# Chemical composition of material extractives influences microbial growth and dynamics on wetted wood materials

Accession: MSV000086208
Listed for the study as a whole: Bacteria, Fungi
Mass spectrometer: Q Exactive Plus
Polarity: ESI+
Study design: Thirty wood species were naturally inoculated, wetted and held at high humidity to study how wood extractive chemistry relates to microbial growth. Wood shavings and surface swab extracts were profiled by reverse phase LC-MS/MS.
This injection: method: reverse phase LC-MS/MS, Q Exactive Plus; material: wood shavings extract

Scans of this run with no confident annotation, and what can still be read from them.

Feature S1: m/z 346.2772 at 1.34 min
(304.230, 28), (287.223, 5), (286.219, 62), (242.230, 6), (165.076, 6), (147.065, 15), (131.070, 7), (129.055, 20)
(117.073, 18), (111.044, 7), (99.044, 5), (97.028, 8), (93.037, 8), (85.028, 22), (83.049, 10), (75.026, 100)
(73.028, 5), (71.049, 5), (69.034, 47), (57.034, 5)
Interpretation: Neutral losses: C3H6 to 304.230. Fragments with one fitting formula: 131.070 C6H11O3+, 129.055 C6H9O3+, 111.044 C6H7O2+, 99.044 C5H7O2+, 97.028 C5H5O2+, 85.028 C4H5O2+, 83.049 C5H7O+, 73.028 C3H5O2+, 71.049 C4H7O+, 69.034 C4H5O+, 57.034 C3H5O+. Tentative formulas, best first: C19H40NO2S+, score 0.13. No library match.

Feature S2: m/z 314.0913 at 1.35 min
(150.026, 4), (149.059, 7), (149.023, 46) = C8H5O3+, (147.065, 4), (136.062, 100) = C5H6N5+, (134.044, 17) = C4H8NO4+, (129.054, 21) = C6H9O3+, (119.045, 5) = C3H7N2O3+
(116.034, 6) = C4H6NO3+, (115.039, 7) = C5H7O3+, (111.044, 6) = C6H7O2+, (109.028, 3), (99.044, 5) = C5H7O2+, (97.028, 55) = C5H5O2+, (92.057, 10), (91.054, 100) = C7H7+
(88.039, 10) = C3H6NO2+, (87.044, 4) = C4H7O2+, (85.028, 47) = C4H5O2+, (83.049, 7) = C5H7O+, (81.033, 4) = C5H5O+, (74.023, 6) = C2H4NO2+, (73.028, 6) = C3H5O2+, (71.049, 30) = C4H7O+
(69.033, 24) = C4H5O+, (57.033, 6) = C3H5O+
Interpretation: Tentatively 5'-Deoxy-5'-(methylsulfinyl)adenosine, C[S+]([O-])CC1OC(n2cnc3c(N)ncnc32)C(O)C1O (C11H15N5O4S, [M+H]+).
Structure candidates for C11H15N5O4S [M+H]+, most likely first: 5'-Deoxy-5'-(methylsulfinyl)adenosine, C[S+]([O-])CC1OC(n2cnc3c(N)ncnc32)C(O)C1O: 56% | not listed: 44%

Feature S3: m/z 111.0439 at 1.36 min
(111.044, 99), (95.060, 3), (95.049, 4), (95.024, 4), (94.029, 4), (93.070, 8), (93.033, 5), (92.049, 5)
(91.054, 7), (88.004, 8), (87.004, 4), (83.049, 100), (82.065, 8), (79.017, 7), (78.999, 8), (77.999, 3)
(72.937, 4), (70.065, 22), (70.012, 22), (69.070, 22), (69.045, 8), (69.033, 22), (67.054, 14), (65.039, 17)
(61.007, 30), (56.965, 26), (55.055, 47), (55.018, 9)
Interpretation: Neutral losses: CO to 83.049, C2H2O to 69.033, CO2 to 67.054, CH2O2 to 65.039. Fragments with one fitting formula: 93.033 C6H5O+, 83.049 C5H7O+, 79.017 C5H3O+, 69.045 C3H5N2+, 69.033 C4H5O+, 67.054 C5H7+, 65.039 C5H5+, 55.055 C4H7+, 55.018 C3H3O+. No confident formula. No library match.

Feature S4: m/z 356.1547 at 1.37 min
(249.185, 42), (205.082, 17), (177.090, 16) = C11H13O2+, (176.120, 13) = C12H16O+•, (176.075, 8), (175.071, 100), (175.059, 75) = C7H11O5+, (161.096, 47) = C11H13O+
(157.061, 15), (157.049, 24) = C7H9O4+, (139.050, 10), (139.039, 32) = C7H7O3+, (129.055, 14) = C6H9O3+, (127.039, 26) = C6H7O3+, (118.078, 7), (115.039, 15) = C5H7O3+
(114.055, 11), (111.044, 31) = C6H7O2+, (109.028, 13) = C6H5O2+, (97.028, 39) = C5H5O2+, (96.044, 7), (87.044, 7) = C4H7O2+, (85.028, 52) = C4H5O2+, (83.049, 35) = C5H7O+
(81.033, 28) = C5H5O+, (71.049, 30) = C4H7O+, (69.034, 29) = C4H5O+, (61.040, 7)
Interpretation: C13H26NO10+; most likely C13H22O10 as [M+NH4]+. No structure assigned.

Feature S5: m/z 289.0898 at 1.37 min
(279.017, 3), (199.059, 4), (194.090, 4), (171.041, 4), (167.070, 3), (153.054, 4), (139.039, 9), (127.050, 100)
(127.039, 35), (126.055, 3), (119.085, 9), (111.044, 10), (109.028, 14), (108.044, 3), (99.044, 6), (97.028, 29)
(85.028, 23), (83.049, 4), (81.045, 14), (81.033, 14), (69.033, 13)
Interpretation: Fragments with one fitting formula: 139.039 C7H7O3+, 127.050 C5H7N2O2+, 127.039 C6H7O3+, 119.085 C9H11+, 111.044 C6H7O2+, 109.028 C6H5O2+, 99.044 C5H7O2+, 97.028 C5H5O2+, 85.028 C4H5O2+, 81.045 C4H5N2+, 81.033 C5H5O+, 69.033 C4H5O+. No confident formula. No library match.

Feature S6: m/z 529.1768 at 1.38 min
(349.111, 7), (349.072, 21), (265.091, 6) = C10H17O8+, (247.080, 10) = C10H15O7+, (229.071, 32) = C10H13O6+, (211.060, 25) = C10H11O5+, (187.059, 8), (169.049, 8) = C8H9O4+
(157.049, 7) = C7H9O4+, (143.033, 6) = C6H7O4+, (139.038, 5) = C7H7O3+, (133.049, 37) = C5H9O4+, (127.039, 22) = C6H7O3+, (115.039, 64) = C5H7O3+, (103.039, 6) = C4H7O3+, (97.028, 100) = C5H5O2+
(89.002, 5), (87.043, 5) = C4H7O2+, (85.028, 54) = C4H5O2+, (81.886, 4), (78.983, 4), (73.028, 50) = C3H5O2+, (71.013, 5) = C3H3O2+, (69.034, 38) = C4H5O+
(57.034, 10) = C3H5O+, (55.018, 4) = C3H3O+
Interpretation: Ion formula probably C20H33O16+.

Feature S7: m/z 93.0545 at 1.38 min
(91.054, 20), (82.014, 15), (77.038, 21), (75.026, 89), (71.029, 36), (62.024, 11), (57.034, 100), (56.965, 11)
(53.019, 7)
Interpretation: Tentatively Glycerol, OCC(O)CO (C3H8O3, [M+H]+). Some main peaks are unassigned, so the spectrum may be mixed.

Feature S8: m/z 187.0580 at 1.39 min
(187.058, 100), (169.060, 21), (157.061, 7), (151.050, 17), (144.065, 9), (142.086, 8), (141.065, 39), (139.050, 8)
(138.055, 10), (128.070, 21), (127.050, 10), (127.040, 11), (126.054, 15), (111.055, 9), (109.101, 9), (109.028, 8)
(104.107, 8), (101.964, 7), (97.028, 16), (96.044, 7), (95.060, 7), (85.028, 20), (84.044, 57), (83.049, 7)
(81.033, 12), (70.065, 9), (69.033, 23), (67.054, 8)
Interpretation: Fragments with one fitting formula: 157.061 C6H9N2O3+, 141.065 C6H9N2O2+, 139.050 C6H7N2O2+, 127.050 C5H7N2O2+, 126.054 C6H8NO2+, 111.055 C5H7N2O+, 109.028 C6H5O2+, 97.028 C5H5O2+, 96.044 C5H6NO+, 95.060 C5H7N2+, 84.044 C4H6NO+, 83.049 C5H7O+, 67.054 C5H7+. No confident formula. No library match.

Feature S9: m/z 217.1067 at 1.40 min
(217.106, 64) = precursor, (200.070, 7), (199.095, 6), (190.049, 16), (175.071, 23), (173.081, 91) = C8H13O4+ (loss of C2H4O), (172.096, 59), (156.073, 6)
(155.070, 100) = C8H11O3+ (loss of C2H6O2), (145.072, 7), (128.070, 20), (127.038, 5) = C6H7O3+ (loss of C4H10O2), (123.044, 10) = C7H7O2+ (loss of C3H10O3), (114.054, 7), (111.117, 8) = C8H15+, (111.044, 57) = C6H7O2+
(101.060, 14) = C5H9O2+, (97.028, 6) = C5H5O2+, (96.044, 22), (85.028, 9) = C4H5O2+, (84.044, 5), (83.049, 25) = C5H7O+, (73.039, 6), (71.060, 7)
(69.070, 13) = C5H9+, (69.033, 5) = C4H5O+, (61.039, 5), (55.054, 5) = C4H7+
Interpretation: Ion formula probably C10H17O5+.

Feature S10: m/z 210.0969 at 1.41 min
(194.044, 14), (192.065, 56), (177.054, 20), (175.060, 24) = C7H11O5+ (loss of H2O + NH3), (164.070, 79), (164.056, 39), (157.049, 33) = C7H9O4+ (loss of 2 H2O + NH3), (151.075, 14)
(149.059, 36), (139.039, 26) = C7H7O3+ (loss of H9NO3), (129.054, 31) = C6H9O3+ (loss of CH7NO3), (127.039, 10) = C6H7O3+ (loss of CH9NO3), (124.039, 27), (121.065, 12), (115.039, 22) = C5H7O3+ (loss of C2H9NO3), (111.044, 37) = C6H7O2+ (loss of CH9NO4)
(109.028, 19) = C6H5O2+, (105.033, 13), (99.044, 15) = C5H7O2+, (97.028, 100) = C5H5O2+, (96.044, 51), (87.044, 78) = C4H7O2+, (85.028, 47) = C4H5O2+, (83.049, 14) = C5H7O+
(81.033, 72) = C5H5O+, (72.044, 21), (69.033, 80) = C4H5O+, (61.040, 11)
Interpretation: Ion formula probably C7H16NO6+.

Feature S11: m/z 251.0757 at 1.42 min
(235.047, 9), (233.127, 7), (204.078, 5), (186.968, 9), (177.041, 5), (164.071, 38), (163.075, 19), (162.099, 39)
(161.096, 16), (152.047, 14) = C8H8O3+•, (149.023, 80) = C8H5O3+, (138.091, 7), (120.057, 100) = C8H8O+•, (119.081, 7), (119.046, 5), (105.033, 7) = C7H5O+
(96.044, 14), (95.060, 5), (93.054, 16) = C3H9O3+, (87.044, 36) = C4H7O2+, (86.060, 7), (85.028, 7) = C4H5O2+, (75.044, 15) = C3H7O2+, (73.028, 4) = C3H5O2+
(69.033, 6) = C4H5O+, (61.039, 15), (59.049, 15) = C3H7O+, (57.034, 32) = C3H5O+
Interpretation: C9H15O8+; most likely C9H14O8 as [M+H]+. No structure assigned. This scan alone may not settle the call.
Structure candidates for C9H14O8 [M+H]+, most likely first: O=C1OC(C(O)CO)C(OCC(O)CO)=C1O: 12% | O=C1OC(C(O)CO)C(O)=C1OCC(O)CO: 12% | not listed: 76%

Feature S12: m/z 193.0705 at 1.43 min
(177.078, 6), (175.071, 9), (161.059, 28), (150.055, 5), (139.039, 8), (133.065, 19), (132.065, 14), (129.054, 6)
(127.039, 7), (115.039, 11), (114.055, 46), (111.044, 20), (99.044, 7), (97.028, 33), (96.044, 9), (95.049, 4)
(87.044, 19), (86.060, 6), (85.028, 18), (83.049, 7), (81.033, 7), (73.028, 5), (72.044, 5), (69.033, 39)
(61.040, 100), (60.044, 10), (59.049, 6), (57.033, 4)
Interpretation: C7H13O6+; most likely C7H12O6 as [M+H]+. No structure assigned.

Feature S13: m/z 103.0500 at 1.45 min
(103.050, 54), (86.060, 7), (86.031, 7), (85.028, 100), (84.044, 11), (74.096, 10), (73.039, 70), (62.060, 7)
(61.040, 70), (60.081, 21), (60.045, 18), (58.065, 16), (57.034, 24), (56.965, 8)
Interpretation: C3H7N2O2+; most likely C3H6N2O2 as [M+H]+. No structure assigned.

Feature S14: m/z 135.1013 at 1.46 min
(117.091, 3), (89.060, 21) = C4H9O2+ (loss of C2H6O), (74.068, 4), (73.065, 100) = C4H9O+ (*CCOCC), (69.033, 3), (59.049, 4) = C3H7O+ (loss of C3H8O2)
Interpretation: Likely 2-(2-Ethoxyethoxy)ethanol, CCOCCOCCO (C6H14O3, [M+H]+). Likely class: Organooxygen compounds.
Structure candidates for C6H14O3 [M+H]+, most likely first: 2-(2-Ethoxyethoxy)ethanol, CCOCCOCCO: 80% | not listed: 20%

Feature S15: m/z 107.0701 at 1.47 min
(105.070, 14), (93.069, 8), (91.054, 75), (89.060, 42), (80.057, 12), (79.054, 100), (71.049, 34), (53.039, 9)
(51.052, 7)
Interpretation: Composition C4H11O3+; not identified further.

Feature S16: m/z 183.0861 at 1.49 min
(183.083, 5), (164.070, 4), (147.065, 12) = C6H11O4+ (loss of 2 H2O), (141.958, 7), (140.034, 3), (129.054, 12) = C6H9O3+ (loss of 3 H2O), (123.044, 5), (113.964, 24)
(111.044, 14) = C6H7O2+ (loss of H8O4), (105.033, 4), (104.107, 14), (99.044, 13) = C5H7O2+ (loss of CH8O4), (98.984, 3), (97.969, 9), (96.044, 5), (95.049, 7)
(87.044, 13) = C4H7O2+ (loss of C2H8O4), (85.028, 19) = C4H5O2+ (loss of C2H10O4), (83.049, 27) = C5H7O+, (81.033, 5) = C5H5O+, (75.044, 4) = C3H7O2+, (71.049, 5) = C4H7O+, (70.037, 4), (69.034, 100) = C4H5O+
(61.029, 7) = C2H5O2+, (57.034, 7) = C3H5O+
Interpretation: Likely Mannitol, OCC(O)C(O)C(O)C(O)CO or a close isomer (C6H14O6, [M+H]+).
Structure candidates for C6H14O6 [M+H]+, most likely first: Mannitol, OCC(O)C(O)C(O)C(O)CO: 86% | not listed: 14%

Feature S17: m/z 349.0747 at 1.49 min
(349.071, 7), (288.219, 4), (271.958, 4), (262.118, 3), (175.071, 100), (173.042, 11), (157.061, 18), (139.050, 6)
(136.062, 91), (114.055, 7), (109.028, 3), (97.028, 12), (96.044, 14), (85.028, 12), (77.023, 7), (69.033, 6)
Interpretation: Neutral losses: C6H8O6 to 173.042. Fragments with one fitting formula: 157.061 C6H9N2O3+, 139.050 C6H7N2O2+, 136.062 C5H6N5+, 114.055 C5H8NO2+, 97.028 C5H5O2+, 96.044 C5H6NO+, 85.028 C4H5O2+, 69.033 C4H5O+. No confident formula. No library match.

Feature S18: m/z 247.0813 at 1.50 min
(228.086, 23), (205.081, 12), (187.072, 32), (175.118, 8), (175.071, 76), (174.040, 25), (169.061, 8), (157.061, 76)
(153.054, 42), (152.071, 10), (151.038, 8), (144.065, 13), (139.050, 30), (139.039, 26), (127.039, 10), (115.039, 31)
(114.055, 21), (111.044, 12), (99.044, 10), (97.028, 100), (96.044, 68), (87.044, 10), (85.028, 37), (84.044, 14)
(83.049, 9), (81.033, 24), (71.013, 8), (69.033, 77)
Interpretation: Ion formula probably C10H15O7+. Some main peaks are unassigned, so the spectrum may be mixed.

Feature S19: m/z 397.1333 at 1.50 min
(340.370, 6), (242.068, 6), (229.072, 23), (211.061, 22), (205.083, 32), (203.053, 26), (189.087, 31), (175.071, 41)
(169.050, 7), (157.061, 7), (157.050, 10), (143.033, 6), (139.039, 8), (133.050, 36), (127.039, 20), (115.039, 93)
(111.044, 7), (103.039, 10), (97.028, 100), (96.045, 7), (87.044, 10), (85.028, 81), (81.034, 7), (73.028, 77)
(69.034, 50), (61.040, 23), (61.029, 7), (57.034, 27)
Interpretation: Neutral losses: C12H20O10 to 73.028. Fragments with one fitting formula: 169.050 C8H9O4+, 157.061 C6H9N2O3+, 139.039 C7H7O3+, 133.050 C5H9O4+, 127.039 C6H7O3+, 115.039 C5H7O3+, 111.044 C6H7O2+, 103.039 C4H7O3+, 97.028 C5H5O2+, 96.045 C5H6NO+, 87.044 C4H7O2+, 85.028 C4H5O2+, 81.034 C5H5O+, 73.028 C3H5O2+, 69.034 C4H5O+, 61.029 C2H5O2+, 57.034 C3H5O+. No confident formula. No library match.
